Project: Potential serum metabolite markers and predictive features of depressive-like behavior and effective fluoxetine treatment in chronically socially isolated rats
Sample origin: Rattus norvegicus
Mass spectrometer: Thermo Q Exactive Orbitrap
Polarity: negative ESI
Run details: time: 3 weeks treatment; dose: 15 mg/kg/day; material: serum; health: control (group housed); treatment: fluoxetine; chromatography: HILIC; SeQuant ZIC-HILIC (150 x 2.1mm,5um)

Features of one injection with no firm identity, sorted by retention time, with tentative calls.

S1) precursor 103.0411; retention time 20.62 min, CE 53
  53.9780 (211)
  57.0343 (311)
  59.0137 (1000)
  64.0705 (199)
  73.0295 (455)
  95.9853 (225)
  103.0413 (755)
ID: Unassigned.

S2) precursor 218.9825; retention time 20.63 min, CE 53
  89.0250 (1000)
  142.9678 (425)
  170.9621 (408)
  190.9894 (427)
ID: Reads as inorganic or metal-containing ion. Estimated probability 0.80.

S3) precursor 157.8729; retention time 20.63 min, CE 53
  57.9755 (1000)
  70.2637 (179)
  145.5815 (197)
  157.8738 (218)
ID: Reads as inorganic or metal-containing ion. A better scan would help confirm this. Estimated probability 0.78.

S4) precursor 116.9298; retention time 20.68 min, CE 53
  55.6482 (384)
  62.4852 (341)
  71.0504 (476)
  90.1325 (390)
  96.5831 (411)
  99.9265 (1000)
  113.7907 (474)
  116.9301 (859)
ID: Reads as inorganic or metal-containing ion. A better scan would help confirm this. Estimated probability 0.78. The spectrum may be mixed.

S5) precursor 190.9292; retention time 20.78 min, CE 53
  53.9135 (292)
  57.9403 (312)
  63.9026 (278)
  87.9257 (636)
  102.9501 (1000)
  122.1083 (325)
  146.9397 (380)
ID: Reads as inorganic or metal-containing ion. A better scan would help confirm this. Estimated probability 0.78.

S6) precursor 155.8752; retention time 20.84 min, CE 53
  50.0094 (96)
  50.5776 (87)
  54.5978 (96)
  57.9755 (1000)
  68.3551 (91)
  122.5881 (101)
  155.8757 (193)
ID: Reads as inorganic or metal-containing ion. A better scan would help confirm this. Estimated probability 0.78.

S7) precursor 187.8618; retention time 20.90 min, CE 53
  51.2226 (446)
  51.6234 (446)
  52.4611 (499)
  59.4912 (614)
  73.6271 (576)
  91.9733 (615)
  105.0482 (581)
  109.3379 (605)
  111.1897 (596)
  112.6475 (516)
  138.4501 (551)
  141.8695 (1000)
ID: Reads as inorganic or metal-containing ion. A better scan would help confirm this. Estimated probability 0.78.

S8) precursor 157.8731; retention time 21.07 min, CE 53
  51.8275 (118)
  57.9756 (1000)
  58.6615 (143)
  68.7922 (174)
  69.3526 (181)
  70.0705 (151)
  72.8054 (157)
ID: Reads as inorganic or metal-containing ion. A better scan would help confirm this. Estimated probability 0.78.

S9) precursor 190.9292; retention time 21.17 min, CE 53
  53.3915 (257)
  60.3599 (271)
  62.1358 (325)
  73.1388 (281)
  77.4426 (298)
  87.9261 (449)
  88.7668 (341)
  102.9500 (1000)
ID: Reads as inorganic or metal-containing ion. A better scan would help confirm this. Estimated probability 0.78.

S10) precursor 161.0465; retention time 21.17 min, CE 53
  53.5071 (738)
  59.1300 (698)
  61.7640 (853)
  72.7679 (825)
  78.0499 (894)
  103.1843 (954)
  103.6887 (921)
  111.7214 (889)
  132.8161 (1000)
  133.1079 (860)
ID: Ion formula probably C7H5N4O-. A better scan would help confirm this. Some main peaks are unassigned, so the spectrum may be mixed. The spectrum may be mixed.

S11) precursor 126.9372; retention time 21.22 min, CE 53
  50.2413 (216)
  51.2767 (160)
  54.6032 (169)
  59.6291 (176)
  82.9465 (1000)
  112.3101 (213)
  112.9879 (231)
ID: Reads as inorganic or metal-containing ion. A better scan would help confirm this. Estimated probability 0.78.

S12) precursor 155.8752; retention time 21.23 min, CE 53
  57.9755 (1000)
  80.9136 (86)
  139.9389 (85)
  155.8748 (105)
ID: Reads as inorganic or metal-containing ion. A better scan would help confirm this. Estimated probability 0.78.

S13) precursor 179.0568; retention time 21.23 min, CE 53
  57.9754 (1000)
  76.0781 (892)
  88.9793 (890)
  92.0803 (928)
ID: Ion formula probably C7H7N4O2-. Some main peaks are unassigned, so the spectrum may be mixed. The spectrum may be mixed.

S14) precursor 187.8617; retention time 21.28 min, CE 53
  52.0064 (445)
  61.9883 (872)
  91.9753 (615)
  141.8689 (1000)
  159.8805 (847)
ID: Reads as inorganic or metal-containing ion. Estimated probability 0.80.

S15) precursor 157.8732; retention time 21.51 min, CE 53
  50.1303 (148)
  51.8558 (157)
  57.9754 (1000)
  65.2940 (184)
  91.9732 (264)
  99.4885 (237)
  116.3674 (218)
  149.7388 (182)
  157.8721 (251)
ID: Reads as inorganic or metal-containing ion. A better scan would help confirm this. Estimated probability 0.78.

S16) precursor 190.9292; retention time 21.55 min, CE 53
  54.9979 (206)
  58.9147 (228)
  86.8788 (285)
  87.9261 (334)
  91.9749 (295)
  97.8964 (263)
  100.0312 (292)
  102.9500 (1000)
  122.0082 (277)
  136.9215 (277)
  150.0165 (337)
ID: Reads as inorganic or metal-containing ion. Estimated probability 0.65.

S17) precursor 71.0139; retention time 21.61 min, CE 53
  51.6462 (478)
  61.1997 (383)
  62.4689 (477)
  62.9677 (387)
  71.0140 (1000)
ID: Ion formula probably C3H3O2-. This ion alone may not settle the call. Some main peaks are unassigned, so the spectrum may be mixed.

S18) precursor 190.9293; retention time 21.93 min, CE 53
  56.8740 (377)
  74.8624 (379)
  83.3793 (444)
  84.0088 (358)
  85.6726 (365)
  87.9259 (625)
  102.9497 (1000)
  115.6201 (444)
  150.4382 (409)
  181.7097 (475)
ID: Reads as inorganic or metal-containing ion. A better scan would help confirm this. Estimated probability 0.78.

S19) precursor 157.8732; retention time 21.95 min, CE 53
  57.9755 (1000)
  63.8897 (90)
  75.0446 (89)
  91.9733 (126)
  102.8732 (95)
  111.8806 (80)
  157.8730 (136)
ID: Reads as inorganic or metal-containing ion. Estimated probability 0.65.

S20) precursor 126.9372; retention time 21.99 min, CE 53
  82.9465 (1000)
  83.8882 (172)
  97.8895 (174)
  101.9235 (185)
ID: Reads as inorganic or metal-containing ion. Estimated probability 0.65.

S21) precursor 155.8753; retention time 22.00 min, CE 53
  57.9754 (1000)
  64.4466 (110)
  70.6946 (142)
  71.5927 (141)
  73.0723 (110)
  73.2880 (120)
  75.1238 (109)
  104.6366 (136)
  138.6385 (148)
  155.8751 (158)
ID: Reads as inorganic or metal-containing ion. A better scan would help confirm this. Estimated probability 0.78.

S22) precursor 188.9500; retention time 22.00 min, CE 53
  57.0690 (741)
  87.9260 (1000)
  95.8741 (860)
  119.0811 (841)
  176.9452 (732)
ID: Reads as inorganic or metal-containing ion. Estimated probability 0.65.

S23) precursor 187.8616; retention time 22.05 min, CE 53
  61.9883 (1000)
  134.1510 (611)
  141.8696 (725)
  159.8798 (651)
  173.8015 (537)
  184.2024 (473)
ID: Reads as inorganic or metal-containing ion. A better scan would help confirm this. Estimated probability 0.78.

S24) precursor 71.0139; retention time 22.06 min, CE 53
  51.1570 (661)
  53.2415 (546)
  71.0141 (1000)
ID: Ion formula probably C3H3O2-. This ion alone may not settle the call. Some main peaks are unassigned, so the spectrum may be mixed.

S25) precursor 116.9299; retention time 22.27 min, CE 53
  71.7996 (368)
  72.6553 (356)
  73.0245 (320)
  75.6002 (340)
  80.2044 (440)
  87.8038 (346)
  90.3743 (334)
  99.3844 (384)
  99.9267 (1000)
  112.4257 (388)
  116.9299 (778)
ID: Reads as inorganic or metal-containing ion. A better scan would help confirm this. Estimated probability 0.78. The spectrum may be mixed.
